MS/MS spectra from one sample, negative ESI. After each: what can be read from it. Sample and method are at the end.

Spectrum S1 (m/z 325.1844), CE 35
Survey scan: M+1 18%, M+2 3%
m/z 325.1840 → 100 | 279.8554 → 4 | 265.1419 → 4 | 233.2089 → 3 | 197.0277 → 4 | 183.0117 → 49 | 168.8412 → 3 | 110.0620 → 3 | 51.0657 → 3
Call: [M-H]- of C18H30O3S; a weak lead is Dodecylbenzenesulfonic acid, CCCCCCCCCCCCc1ccc(S(=O)(=O)O)cc1 or something close to it. Likely class: Benzene and substituted derivatives. Estimated probability 0.56. RT = 514 s.
Structure candidates for C18H30O3S [M-H]-, most likely first: Dodecylbenzenesulfonic acid, CCCCCCCCCCCCc1ccc(S(=O)(=O)O)cc1, p=0.56; 4-dodecan-3-ylbenzenesulfonic acid, CCCCCCCCCC(CC)c1ccc(S(=O)(=O)O)cc1, p=0.07; not listed, p=0.37
Fragment ions: 183.0117: C8H7O3S-; 197.0277: C9H9O3S-; 325.1840: C18H29O3S- (precursor)

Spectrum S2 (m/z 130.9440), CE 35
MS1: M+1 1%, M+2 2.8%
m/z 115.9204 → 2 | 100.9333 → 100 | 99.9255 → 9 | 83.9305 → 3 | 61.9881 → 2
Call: Reads as inorganic or metal-containing ion. Estimated probability 0.80. RT = 511 s

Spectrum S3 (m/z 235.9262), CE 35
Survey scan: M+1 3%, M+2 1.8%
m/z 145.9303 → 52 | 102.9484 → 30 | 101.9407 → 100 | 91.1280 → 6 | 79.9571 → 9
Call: Reads as inorganic or metal-containing ion. Estimated probability 0.80. RT = 514 s

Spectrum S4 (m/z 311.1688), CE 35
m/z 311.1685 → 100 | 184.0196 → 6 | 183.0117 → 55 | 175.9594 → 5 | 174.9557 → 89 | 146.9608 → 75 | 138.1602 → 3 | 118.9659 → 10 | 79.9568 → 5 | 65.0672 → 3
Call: Best ion formula, uncertain: C17H27O3S-. The call may need more than this one scan. Some main peaks are unassigned, so the spectrum may be mixed. The spectrum may be mixed. RT = 512 s

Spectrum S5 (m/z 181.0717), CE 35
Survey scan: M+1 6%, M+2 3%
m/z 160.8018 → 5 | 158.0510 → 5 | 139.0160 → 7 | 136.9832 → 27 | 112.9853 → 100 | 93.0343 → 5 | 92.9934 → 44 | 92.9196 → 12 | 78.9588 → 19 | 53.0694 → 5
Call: Best ion formula, uncertain: C6H13O6-. Some main peaks are unassigned, so the spectrum may be mixed. RT = 513 s

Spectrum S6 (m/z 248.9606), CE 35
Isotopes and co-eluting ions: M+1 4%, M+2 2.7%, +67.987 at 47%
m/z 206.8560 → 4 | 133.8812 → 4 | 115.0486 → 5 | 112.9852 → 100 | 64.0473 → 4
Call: Reads as inorganic or metal-containing ion. Estimated probability 0.65. RT = 513 s

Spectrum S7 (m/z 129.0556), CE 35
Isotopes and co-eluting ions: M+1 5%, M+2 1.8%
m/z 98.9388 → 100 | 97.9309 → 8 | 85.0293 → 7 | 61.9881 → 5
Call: Best ion formula, uncertain: C6H9O3-. This scan alone may not settle the call. Some main peaks are unassigned, so the spectrum may be mixed. RT = 510 s

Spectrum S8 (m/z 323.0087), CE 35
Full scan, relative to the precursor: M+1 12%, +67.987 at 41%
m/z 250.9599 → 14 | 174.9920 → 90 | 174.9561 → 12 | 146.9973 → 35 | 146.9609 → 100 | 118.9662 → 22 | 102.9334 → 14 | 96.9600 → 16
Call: Reads as inorganic or metal-containing ion. This scan alone may not settle the call. Estimated probability 0.78. RT = 510 s

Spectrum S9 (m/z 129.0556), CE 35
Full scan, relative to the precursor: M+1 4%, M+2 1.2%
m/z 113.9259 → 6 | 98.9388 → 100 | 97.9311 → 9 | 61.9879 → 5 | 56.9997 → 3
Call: Best ion formula, uncertain: C6H9O3-. This scan alone may not settle the call. Some main peaks are unassigned, so the spectrum may be mixed. RT = 515 s

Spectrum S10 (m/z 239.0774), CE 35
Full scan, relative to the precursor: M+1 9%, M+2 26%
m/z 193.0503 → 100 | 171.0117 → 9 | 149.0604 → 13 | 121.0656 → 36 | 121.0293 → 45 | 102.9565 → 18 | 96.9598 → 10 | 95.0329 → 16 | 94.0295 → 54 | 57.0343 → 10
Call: Best ion formula, uncertain: C8H15O8-. This scan alone may not settle the call. Some main peaks are unassigned, so the spectrum may be mixed. RT = 509 s

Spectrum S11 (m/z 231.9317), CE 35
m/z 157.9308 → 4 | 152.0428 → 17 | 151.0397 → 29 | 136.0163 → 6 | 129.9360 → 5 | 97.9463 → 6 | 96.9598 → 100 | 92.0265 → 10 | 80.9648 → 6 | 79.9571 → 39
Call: Reads as inorganic or metal-containing ion. This scan alone may not settle the call. Estimated probability 0.78. The spectrum may be mixed. RT = 516 s

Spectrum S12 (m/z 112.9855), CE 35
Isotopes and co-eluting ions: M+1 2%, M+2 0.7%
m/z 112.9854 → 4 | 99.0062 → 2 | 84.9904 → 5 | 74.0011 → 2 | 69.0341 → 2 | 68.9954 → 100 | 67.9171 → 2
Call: Likely Trifluoroacetic acid, O=C(O)C(F)(F)F (C2HF3O2, [M-H]-). Likely class: Carboxylic acids and derivatives. Estimated probability 0.81. RT = 511 s.
Structure candidates for C2HF3O2 [M-H]-, most likely first: Trifluoroacetic acid, O=C(O)C(F)(F)F, p=0.81; not listed, p=0.19
Fragment ions: 68.9954: CF3- loss of CO2; 84.9904: CF3O- loss of CO; 112.9854: C2F3O2- (precursor)

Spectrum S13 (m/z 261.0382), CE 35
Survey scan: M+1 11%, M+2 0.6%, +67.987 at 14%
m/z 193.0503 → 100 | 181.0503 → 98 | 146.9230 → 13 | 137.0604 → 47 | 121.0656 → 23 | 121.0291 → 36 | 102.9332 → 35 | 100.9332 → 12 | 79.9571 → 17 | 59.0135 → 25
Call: Reads as inorganic or metal-containing ion. This scan alone may not settle the call. Estimated probability 0.78. RT = 510 s

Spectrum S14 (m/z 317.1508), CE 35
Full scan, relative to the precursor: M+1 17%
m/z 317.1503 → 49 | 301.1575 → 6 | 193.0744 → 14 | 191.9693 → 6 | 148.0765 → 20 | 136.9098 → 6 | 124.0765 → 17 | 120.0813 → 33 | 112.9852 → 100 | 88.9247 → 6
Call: Best ion formula, uncertain: C17H21N2O4-. This scan alone may not settle the call. RT = 515 s

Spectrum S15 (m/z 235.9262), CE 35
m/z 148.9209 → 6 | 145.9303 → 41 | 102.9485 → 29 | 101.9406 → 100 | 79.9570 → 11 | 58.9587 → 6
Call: Reads as inorganic or metal-containing ion. Estimated probability 0.80. RT = 508 s

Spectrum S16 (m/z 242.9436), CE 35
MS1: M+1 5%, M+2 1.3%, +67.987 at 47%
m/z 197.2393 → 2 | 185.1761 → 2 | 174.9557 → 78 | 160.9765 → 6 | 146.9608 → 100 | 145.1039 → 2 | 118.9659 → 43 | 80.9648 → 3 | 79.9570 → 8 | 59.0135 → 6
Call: Reads as inorganic or metal-containing ion. This scan alone may not settle the call. Estimated probability 0.78. RT = 513 s

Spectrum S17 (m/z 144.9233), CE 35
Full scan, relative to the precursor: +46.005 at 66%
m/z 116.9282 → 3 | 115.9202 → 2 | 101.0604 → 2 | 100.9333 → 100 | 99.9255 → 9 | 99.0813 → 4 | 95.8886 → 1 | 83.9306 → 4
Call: Reads as inorganic or metal-containing ion. Estimated probability 0.80. RT = 516 s

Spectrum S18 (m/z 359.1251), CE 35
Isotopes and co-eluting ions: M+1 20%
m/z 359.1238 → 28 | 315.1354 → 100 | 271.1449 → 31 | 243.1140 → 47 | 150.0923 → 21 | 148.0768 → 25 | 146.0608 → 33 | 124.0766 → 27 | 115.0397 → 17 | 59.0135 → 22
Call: Likely formula C18H20N2O6 ([M-H]-, ion C18H19N2O6-). Likely class: Tetrapyrroles and derivatives. Estimated probability 0.94. RT = 513 s.
Structure candidates for C18H20N2O6 [M-H]-, most likely first: CC1=C(CCC(=O)O)C(=Cc2[nH]c(C=O)c(C)c2CCC(=O)O)NC1=O (in silico), p=0.12; not listed, p=0.88
Fragment ions: 59.0135: C2H3O2-; 115.0397: C5H7O3-; 124.0766: C7H10NO-; 146.0608: C9H8NO-; 148.0768: C9H10NO-; 150.0923: C9H12NO-; 243.1140: C14H15N2O2-; 271.1449: C16H19N2O2- loss of C2O4; 359.1238: C18H19N2O6- (precursor)

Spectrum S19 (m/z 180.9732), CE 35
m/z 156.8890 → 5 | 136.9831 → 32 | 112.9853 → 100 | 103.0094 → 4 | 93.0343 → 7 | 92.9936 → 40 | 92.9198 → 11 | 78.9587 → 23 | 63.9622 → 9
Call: [M-H+HCOONa]- of C2HF3O2; best candidate, uncertain: Trifluoroacetic acid, O=C(O)C(F)(F)F. Another ion of the same compound would help confirm this. Estimated probability 0.68. The spectrum may be mixed. RT = 512 s.
Fragment ions: 112.9853: C2F3O2- loss of CHNaO2; 136.9831: C2HF3NaO2- loss of CO2

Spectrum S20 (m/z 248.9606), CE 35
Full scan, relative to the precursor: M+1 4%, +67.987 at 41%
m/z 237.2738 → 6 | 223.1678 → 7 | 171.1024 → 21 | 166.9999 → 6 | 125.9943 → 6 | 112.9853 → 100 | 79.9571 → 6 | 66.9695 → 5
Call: Reads as inorganic or metal-containing ion. This scan alone may not settle the call. Estimated probability 0.78. RT = 509 s

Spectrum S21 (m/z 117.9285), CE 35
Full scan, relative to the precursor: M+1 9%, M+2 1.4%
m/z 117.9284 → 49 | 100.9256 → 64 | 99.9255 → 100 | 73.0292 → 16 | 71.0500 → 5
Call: Reads as inorganic or metal-containing ion. Estimated probability 0.80. RT = 512 s

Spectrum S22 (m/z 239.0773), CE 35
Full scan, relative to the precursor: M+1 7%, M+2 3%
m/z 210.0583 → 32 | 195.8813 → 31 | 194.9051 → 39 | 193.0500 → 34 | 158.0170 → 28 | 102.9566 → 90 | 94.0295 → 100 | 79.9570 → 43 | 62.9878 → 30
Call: Best ion formula, uncertain: C8H15O8-. Some main peaks are unassigned, so the spectrum may be mixed. RT = 514 s

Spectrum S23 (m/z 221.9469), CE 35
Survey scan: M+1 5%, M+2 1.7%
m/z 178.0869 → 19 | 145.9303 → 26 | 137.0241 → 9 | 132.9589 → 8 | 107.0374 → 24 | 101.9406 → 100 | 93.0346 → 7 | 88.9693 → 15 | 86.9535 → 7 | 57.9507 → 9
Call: Reads as inorganic or metal-containing ion. Estimated probability 0.80. RT = 512 s

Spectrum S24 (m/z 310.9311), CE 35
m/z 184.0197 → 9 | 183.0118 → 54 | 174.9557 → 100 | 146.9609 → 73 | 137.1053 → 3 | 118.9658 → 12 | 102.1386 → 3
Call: Reads as inorganic or metal-containing ion. Estimated probability 0.80. The spectrum may be mixed. RT = 515 s

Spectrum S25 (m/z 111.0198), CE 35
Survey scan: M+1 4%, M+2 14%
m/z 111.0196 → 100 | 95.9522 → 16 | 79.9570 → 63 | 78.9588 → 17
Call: Reads as inorganic or metal-containing ion. Estimated probability 0.80. RT = 515 s

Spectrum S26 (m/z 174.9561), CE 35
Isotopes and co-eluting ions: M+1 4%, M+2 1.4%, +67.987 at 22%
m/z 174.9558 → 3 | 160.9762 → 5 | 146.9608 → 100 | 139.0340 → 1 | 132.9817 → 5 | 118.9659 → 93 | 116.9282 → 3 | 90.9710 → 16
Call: Reads as calcium adduct ion (CaC3H3O6-). Estimated probability 0.89. RT = 509 s

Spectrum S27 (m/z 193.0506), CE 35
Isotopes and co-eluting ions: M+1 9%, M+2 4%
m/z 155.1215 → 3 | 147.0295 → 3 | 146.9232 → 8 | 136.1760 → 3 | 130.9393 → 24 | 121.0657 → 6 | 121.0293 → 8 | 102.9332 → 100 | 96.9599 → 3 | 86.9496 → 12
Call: Best ion formula, uncertain: C10H9O4-. Some main peaks are unassigned, so the spectrum may be mixed. RT = 515 s

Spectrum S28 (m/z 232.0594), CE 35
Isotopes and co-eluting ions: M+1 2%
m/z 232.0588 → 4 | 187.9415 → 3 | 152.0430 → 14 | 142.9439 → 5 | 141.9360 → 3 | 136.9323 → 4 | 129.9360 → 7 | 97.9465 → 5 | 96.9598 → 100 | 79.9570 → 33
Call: Reads as multiply charged ion. Another ion of the same compound would help confirm this. Estimated probability 0.90. RT = 513 s

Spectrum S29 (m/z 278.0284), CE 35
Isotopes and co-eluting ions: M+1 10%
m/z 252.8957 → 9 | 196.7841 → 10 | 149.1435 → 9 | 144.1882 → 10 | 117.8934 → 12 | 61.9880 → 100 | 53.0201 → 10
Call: Formula candidates: C5H13NO10P- (34% of fragment height). RT = 510 s

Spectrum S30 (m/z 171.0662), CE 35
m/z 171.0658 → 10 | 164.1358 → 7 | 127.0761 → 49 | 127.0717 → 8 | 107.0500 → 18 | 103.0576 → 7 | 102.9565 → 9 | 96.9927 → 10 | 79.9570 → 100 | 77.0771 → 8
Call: Likely formula C8H12O4 ([M-H]-, ion C8H11O4-). The spectrum may be mixed. RT = 508 s

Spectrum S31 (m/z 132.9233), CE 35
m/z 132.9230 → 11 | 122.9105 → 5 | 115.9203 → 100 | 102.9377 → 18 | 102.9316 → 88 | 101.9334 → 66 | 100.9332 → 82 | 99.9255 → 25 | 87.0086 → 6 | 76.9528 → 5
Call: Reads as inorganic or metal-containing ion. Estimated probability 0.80. RT = 512 s

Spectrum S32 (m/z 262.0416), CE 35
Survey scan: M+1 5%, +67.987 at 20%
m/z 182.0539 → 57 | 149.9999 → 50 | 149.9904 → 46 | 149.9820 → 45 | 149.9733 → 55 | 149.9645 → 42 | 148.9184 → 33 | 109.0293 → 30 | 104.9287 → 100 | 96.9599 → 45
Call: Reads as inorganic or metal-containing ion. Estimated probability 0.80. RT = 511 s

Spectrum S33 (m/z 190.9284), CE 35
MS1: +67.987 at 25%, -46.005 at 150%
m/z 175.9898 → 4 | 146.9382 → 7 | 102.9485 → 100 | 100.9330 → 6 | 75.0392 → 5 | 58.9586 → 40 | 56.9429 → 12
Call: Reads as inorganic or metal-containing ion. Estimated probability 0.80. RT = 516 s

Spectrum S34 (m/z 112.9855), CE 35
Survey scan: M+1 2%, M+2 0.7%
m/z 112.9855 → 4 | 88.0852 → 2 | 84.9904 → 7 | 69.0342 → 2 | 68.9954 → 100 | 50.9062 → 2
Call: Likely Trifluoroacetic acid, O=C(O)C(F)(F)F (C2HF3O2, [M-H]-). Likely class: Carboxylic acids and derivatives. Estimated probability 0.81. RT = 515 s.
Structure candidates for C2HF3O2 [M-H]-, most likely first: Trifluoroacetic acid, O=C(O)C(F)(F)F, p=0.81; not listed, p=0.19
Fragment ions: 68.9954: CF3- loss of CO2; 84.9904: CF3O- loss of CO; 112.9855: C2F3O2- (precursor)

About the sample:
Source: Homo sapiens
Instrument: Thermo Fusion Tribrid Orbitrap
Study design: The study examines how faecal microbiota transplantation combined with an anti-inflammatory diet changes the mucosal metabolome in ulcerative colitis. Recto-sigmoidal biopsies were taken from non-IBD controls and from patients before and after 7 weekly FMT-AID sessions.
This injection: clinical group: ulcerative colitis; treatment: before FMT-AID; material: colon biopsy; sample source: Biopsy; factor: Pre-FMT
Study: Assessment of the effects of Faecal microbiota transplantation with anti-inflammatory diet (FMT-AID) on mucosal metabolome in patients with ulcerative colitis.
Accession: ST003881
